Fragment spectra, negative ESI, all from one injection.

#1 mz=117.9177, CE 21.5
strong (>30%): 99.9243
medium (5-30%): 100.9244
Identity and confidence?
Reads as inorganic or metal-containing ion. This scan alone may not settle the call. The spectrum may be mixed. Elutes at 36.7 min.

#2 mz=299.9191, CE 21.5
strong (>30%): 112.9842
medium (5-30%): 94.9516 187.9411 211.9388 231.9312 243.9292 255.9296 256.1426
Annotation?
Reads as inorganic or metal-containing ion. The spectrum may be mixed. Elutes at 36.7 min.

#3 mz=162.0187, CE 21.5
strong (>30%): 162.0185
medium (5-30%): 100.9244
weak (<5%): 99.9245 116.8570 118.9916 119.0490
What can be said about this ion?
Reads as inorganic or metal-containing ion. The spectrum may be mixed. Elutes at 36.7 min.

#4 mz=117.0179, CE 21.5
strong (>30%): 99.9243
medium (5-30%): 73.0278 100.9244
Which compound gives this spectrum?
Reads as inorganic or metal-containing ion. This scan alone may not settle the call. The spectrum may be mixed. Elutes at 36.7 min.

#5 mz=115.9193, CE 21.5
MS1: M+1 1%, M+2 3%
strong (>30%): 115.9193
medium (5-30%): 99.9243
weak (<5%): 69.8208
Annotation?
Reads as inorganic or metal-containing ion. This scan alone may not settle the call. Elutes at 36.8 min.

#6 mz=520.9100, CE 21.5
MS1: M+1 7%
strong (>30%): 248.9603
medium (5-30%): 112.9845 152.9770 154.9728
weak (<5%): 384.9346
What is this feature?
Reads as inorganic or metal-containing ion. Elutes at 36.8 min.

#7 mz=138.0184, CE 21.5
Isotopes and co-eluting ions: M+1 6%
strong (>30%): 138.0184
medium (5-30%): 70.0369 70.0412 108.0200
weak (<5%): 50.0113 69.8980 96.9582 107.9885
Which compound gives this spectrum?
Reads as inorganic or metal-containing ion. This scan alone may not settle the call. Elutes at 36.8 min.

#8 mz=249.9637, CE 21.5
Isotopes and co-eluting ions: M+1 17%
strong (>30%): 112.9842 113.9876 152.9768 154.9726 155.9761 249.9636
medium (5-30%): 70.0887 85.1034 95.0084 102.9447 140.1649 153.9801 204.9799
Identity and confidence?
Reads as inorganic or metal-containing ion. Elutes at 36.8 min.

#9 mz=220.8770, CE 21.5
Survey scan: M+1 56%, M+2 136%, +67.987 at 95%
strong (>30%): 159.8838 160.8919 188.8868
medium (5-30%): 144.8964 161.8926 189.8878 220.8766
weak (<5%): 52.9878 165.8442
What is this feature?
Reads as inorganic or metal-containing ion. Elutes at 36.8 min.

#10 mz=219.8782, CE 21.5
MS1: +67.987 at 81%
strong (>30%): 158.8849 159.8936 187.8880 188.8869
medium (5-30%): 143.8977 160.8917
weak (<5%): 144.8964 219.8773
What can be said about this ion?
Reads as inorganic or metal-containing ion. Elutes at 36.8 min.

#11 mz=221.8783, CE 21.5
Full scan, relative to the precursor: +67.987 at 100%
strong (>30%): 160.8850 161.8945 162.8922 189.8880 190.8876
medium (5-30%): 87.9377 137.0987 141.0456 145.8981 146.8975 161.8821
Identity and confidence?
Reads as inorganic or metal-containing ion. Elutes at 36.8 min.

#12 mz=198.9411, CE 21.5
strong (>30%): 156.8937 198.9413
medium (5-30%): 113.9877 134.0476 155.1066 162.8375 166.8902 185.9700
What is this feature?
Reads as inorganic or metal-containing ion. Elutes at 36.8 min.

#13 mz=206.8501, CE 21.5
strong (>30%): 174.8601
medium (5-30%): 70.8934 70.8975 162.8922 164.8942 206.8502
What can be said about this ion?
Reads as inorganic or metal-containing ion. Elutes at 36.8 min.

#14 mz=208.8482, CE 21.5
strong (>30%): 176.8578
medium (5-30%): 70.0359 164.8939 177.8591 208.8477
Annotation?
Reads as inorganic or metal-containing ion. Elutes at 36.8 min.

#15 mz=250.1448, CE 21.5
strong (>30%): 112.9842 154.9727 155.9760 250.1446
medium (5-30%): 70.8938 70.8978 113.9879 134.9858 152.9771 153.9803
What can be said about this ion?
Reads as inorganic or metal-containing ion. The spectrum may be mixed. Elutes at 36.8 min.

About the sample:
Organism or sample type: Solanum lycopersicum
Instrument: Thermo Q Exactive Plus Orbitrap
Preparation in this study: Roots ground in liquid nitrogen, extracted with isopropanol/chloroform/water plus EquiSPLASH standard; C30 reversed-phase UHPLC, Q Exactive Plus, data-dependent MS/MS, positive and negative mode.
Run details: extract: isopropanol/chloroform/methanol lipid extraction; treatment: hypoxia (48 h waterlogging); material: roots; strain: Moneymaker; method: C30 reversed phase, negative mode
Dataset: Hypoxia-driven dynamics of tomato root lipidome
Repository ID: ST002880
